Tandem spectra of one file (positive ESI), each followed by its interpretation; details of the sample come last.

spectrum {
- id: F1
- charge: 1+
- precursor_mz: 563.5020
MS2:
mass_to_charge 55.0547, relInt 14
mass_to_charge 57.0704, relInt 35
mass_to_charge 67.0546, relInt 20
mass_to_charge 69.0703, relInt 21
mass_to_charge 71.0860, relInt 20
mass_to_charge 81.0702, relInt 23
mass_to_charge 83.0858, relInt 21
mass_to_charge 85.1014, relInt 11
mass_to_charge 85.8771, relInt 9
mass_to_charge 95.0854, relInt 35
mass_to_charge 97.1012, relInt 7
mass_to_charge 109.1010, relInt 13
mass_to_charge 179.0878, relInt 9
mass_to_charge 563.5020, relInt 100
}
Ion formula probably C36H67O4+. The call may need more than this one scan. tR 16.3 min.
Assigned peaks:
- 563.5020: C36H67O4+ (precursor)
- 109.1010: C8H13+
- 97.1012: C7H13+
- 95.0854: C7H11+
- 85.1014: C6H13+
- 83.0858: C6H11+
- 81.0702: C6H9+
- 71.0860: C5H11+
- 69.0703: C5H9+
- 67.0546: C5H7+
- 57.0704: C4H9+
- 55.0547: C4H7+

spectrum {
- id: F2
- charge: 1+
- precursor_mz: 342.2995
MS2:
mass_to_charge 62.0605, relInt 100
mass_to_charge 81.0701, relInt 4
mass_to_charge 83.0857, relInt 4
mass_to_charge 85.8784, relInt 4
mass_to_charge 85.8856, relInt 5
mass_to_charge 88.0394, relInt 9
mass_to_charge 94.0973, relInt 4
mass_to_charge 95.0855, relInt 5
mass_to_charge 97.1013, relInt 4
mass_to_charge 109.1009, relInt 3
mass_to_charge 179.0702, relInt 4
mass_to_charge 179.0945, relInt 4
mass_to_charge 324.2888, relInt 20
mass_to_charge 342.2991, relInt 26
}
Ion C20H40NO3+, likely [M+H]+ of C20H39NO3; structure open. Class: Organonitrogen compounds. tR 16.4 min.
Assigned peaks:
- 342.2991: C20H40NO3+ (precursor)
- 324.2888: C20H38NO2+ loss of H2O
- 95.0855: C7H11+
- 88.0394: C3H6NO2+
- 81.0701: C6H9+
- 62.0605: C2H8NO+

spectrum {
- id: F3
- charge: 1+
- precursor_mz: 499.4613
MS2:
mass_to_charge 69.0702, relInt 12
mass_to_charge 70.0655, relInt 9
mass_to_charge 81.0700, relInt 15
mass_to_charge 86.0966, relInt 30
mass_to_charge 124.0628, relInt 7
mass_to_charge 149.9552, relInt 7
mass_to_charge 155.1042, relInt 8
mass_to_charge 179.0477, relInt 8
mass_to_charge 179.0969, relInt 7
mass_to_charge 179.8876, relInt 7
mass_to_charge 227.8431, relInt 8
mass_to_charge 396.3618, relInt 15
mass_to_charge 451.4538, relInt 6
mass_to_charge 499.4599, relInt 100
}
Ion formula probably C33H59N2O+. tR 16.4 min.
Assigned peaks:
- 499.4599: C33H59N2O+ (precursor)
- 396.3618: C28H46N+
- 124.0628: C6H8N2O+•
- 86.0966: C5H12N+
- 81.0700: C6H9+
- 70.0655: C4H8N+
- 69.0702: C5H9+

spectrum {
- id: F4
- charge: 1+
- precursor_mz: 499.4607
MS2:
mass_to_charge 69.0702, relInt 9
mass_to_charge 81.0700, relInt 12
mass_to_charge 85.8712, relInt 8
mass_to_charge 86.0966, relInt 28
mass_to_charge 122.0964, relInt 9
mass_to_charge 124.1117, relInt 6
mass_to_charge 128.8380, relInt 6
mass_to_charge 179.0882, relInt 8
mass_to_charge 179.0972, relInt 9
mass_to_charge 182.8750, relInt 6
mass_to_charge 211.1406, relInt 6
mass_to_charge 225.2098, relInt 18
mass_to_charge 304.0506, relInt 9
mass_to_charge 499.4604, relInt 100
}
Ion formula probably C33H59N2O+. This scan alone may not settle the call. tR 16.4 min.

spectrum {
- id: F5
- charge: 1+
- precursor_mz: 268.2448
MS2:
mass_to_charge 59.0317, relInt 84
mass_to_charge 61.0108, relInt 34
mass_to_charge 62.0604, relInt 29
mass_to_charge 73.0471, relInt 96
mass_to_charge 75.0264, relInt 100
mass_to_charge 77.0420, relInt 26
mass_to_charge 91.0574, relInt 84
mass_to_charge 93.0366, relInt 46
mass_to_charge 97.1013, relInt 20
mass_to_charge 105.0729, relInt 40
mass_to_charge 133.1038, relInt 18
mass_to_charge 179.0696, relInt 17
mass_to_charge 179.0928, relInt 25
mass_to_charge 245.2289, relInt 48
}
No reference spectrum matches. No confident formula. tR 16.4 min.

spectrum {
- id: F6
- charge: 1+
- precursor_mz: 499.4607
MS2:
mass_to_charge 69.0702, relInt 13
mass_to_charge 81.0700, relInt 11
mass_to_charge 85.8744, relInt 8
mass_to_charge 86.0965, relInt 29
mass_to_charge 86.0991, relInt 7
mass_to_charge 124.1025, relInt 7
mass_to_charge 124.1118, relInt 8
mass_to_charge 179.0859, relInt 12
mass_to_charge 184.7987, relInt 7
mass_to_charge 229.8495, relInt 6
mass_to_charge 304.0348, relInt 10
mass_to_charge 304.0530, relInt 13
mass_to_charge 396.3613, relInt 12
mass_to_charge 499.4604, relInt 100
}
Ion formula probably C33H59N2O+. tR 16.5 min.
Structure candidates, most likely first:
- CCC(NC(=O)C1CCC2(C)C(=CCC3C2CCC2(C)C(C(C)CCCC(C)C)CCC32)C1)N(C)C as [M+H]+ 0.11
- CC(C)CCCC(C)C1CCC2C3CC=C4CC(C(=O)NCC[N+](C)(C)C)CCC4(C)C3CCC12C as [M]+ 0.03
- other 0.86
Assigned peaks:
- 499.4604: C33H59N2O+ (precursor)
- 396.3613: C28H46N+
- 179.0859: C14H11+
- 124.1118: C8H14N+
- 86.0965: C5H12N+
- 81.0700: C6H9+
- 69.0702: C5H9+

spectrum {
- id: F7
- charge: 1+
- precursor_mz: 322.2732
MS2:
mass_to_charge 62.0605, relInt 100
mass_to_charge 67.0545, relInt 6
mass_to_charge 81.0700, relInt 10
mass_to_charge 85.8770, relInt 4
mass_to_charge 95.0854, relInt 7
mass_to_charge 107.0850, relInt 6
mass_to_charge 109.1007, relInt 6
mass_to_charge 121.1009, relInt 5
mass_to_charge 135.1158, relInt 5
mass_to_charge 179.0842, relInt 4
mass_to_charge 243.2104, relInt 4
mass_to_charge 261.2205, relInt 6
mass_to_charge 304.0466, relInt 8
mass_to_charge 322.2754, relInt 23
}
Tentatively the lipid NAE 18:3 (C20H35NO2, [M+H]+). tR 16.5 min.
Assigned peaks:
- 322.2754: C20H36NO2+ (precursor)
- 261.2205: C18H29O+ loss of C2H7NO
- 243.2104: C18H27+ loss of C2H9NO2
- 135.1158: C10H15+
- 121.1009: C9H13+
- 109.1007: C8H13+
- 107.0850: C8H11+
- 95.0854: C7H11+
- 81.0700: C6H9+
- 67.0545: C5H7+
- 62.0605: C2H8NO+

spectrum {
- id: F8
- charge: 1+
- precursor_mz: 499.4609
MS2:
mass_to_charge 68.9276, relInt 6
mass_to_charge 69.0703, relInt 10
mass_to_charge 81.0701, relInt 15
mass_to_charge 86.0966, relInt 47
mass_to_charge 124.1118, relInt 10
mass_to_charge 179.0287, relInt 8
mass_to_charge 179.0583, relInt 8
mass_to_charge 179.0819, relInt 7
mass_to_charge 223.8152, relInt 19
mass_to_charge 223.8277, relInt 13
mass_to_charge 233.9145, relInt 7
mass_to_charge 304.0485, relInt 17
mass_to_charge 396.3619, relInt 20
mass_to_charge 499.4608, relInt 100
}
Ion formula probably C33H59N2O+. tR 16.5 min.
Assigned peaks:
- 499.4608: C33H59N2O+ (precursor)
- 396.3619: C28H46N+
- 124.1118: C8H14N+
- 86.0966: C5H12N+
- 81.0701: C6H9+
- 69.0703: C5H9+

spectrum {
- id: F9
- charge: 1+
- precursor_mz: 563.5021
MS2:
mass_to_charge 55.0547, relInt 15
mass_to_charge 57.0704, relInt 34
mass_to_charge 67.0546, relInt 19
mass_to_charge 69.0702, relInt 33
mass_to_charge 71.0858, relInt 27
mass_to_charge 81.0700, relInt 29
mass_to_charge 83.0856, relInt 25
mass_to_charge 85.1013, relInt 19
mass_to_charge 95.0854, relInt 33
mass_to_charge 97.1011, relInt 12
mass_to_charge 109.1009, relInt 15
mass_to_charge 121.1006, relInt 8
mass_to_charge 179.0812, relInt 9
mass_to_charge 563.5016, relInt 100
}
Ion C36H67O4+, likely [M+H-H2O]+ of C36H68O5; structure open. tR 16.5 min.
Assigned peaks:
- 563.5016: C36H67O4+ (precursor)
- 121.1006: C9H13+
- 109.1009: C8H13+
- 97.1011: C7H13+
- 95.0854: C7H11+
- 85.1013: C6H13+
- 83.0856: C6H11+
- 81.0700: C6H9+
- 71.0858: C5H11+
- 69.0702: C5H9+
- 67.0546: C5H7+
- 57.0704: C4H9+
- 55.0547: C4H7+

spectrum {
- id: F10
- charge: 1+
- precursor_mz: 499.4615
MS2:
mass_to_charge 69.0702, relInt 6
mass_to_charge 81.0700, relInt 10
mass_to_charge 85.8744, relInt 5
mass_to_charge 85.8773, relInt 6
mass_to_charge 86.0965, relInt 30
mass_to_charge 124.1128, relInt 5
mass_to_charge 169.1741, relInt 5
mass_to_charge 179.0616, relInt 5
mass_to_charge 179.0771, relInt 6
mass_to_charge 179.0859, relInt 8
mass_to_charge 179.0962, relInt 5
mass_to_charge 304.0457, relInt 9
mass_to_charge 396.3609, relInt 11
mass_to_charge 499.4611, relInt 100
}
Ion formula probably C33H59N2O+. This scan alone may not settle the call. tR 16.6 min.
Assigned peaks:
- 499.4611: C33H59N2O+ (precursor)
- 396.3609: C28H46N+
- 179.0859: C14H11+
- 124.1128: C8H14N+
- 86.0965: C5H12N+
- 81.0700: C6H9+
- 69.0702: C5H9+

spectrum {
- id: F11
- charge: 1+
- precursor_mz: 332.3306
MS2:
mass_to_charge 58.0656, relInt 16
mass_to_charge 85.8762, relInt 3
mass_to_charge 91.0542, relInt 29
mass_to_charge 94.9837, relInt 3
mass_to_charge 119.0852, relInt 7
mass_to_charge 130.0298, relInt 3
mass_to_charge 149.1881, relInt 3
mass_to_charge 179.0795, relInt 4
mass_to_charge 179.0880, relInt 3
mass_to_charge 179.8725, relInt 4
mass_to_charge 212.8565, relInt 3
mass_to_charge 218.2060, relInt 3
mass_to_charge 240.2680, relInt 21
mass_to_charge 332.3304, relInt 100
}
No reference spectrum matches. No confident formula. By mass alone: 119.0852 C9H11+, 91.0542 C7H7+. tR 16.6 min.

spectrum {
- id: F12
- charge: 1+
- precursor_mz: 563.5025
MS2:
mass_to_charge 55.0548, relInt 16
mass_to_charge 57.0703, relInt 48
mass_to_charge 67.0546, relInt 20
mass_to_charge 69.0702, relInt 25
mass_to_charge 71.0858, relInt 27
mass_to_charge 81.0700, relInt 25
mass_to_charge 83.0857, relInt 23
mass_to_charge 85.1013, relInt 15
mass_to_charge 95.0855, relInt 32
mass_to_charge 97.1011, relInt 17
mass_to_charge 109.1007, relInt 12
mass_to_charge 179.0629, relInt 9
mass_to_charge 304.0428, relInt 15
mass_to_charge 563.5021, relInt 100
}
Ion C36H67O4+, likely [M+H-H2O]+ of C36H68O5; structure open. Class: Glycerolipids. tR 16.6 min.
Assigned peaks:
- 563.5021: C36H67O4+ (precursor)
- 109.1007: C8H13+
- 97.1011: C7H13+
- 95.0855: C7H11+
- 85.1013: C6H13+
- 83.0857: C6H11+
- 81.0700: C6H9+
- 71.0858: C5H11+
- 69.0702: C5H9+
- 67.0546: C5H7+
- 57.0703: C4H9+
- 55.0548: C4H7+

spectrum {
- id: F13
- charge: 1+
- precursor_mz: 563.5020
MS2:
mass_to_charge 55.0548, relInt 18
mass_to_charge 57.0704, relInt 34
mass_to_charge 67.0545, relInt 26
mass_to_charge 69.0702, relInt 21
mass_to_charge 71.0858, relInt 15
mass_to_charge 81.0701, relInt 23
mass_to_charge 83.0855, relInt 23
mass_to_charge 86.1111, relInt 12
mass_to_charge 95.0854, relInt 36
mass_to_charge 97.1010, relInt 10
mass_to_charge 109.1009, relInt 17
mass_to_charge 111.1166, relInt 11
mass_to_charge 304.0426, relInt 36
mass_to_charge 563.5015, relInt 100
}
Ion C36H67O4+, likely [M+H-H2O]+ of C36H68O5; structure open. Class: Glycerolipids. tR 16.7 min.
Assigned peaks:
- 563.5015: C36H67O4+ (precursor)
- 111.1166: C8H15+
- 109.1009: C8H13+
- 97.1010: C7H13+
- 95.0854: C7H11+
- 83.0855: C6H11+
- 81.0701: C6H9+
- 71.0858: C5H11+
- 69.0702: C5H9+
- 67.0545: C5H7+
- 57.0704: C4H9+
- 55.0548: C4H7+

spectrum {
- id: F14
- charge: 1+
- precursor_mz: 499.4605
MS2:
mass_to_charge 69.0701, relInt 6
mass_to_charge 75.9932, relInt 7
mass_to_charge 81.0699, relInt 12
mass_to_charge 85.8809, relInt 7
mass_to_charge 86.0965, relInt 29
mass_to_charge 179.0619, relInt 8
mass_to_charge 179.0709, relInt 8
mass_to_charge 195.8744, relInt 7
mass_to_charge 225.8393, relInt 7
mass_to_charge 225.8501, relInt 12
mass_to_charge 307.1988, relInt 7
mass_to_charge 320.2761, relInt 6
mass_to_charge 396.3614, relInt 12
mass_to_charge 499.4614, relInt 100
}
Ion formula probably C33H59N2O+. This scan alone may not settle the call. tR 16.7 min.

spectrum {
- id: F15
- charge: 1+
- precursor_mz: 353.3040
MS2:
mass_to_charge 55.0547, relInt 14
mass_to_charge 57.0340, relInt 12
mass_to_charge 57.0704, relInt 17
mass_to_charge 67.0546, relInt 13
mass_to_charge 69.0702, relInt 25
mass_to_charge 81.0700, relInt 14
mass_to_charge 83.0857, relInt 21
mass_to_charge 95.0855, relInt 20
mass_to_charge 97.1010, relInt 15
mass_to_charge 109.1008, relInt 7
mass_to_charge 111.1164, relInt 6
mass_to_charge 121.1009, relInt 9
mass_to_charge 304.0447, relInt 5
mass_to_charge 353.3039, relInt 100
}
Probably MG 19:1, C22H42O4, as [M+H-H2O]+. tR 16.7 min.
Assigned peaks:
- 353.3039: C22H41O3+ (precursor)
- 121.1009: C9H13+
- 111.1164: C8H15+
- 109.1008: C8H13+
- 97.1010: C7H13+
- 95.0855: C7H11+
- 83.0857: C6H11+
- 81.0700: C6H9+
- 69.0702: C5H9+
- 67.0546: C5H7+
- 57.0704: C4H9+
- 57.0340: C3H5O+
- 55.0547: C4H7+

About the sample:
Sample: run type: pooled QC; method: positive ionization, MS/MS, C18 HPLC-HRMS
Project: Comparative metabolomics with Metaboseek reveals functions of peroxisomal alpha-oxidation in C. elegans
